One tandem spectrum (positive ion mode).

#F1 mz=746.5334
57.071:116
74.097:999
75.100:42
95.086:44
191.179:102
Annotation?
Tentative formulas, best first: C40H77NO9P+ (81% of fragment height). The first would be C40H76NO9P as [M+H]+. Assuming C40H77NO9P+: fragments: 191.179 C14H23+, 95.086 C7H11+, 74.097 C4H12N+, 57.071 C4H9+. RT = 11.3 min

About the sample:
Source given for the study: environmental samples
Instrument: Q Exactive HF
Preparation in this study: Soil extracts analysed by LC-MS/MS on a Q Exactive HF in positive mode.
Method: positive mode LC-MS/MS, Q Exactive HF
Setting: forest
Material: forest soil
Dataset: Tuebingen Forest Soil Meta-Metabolome
Accession: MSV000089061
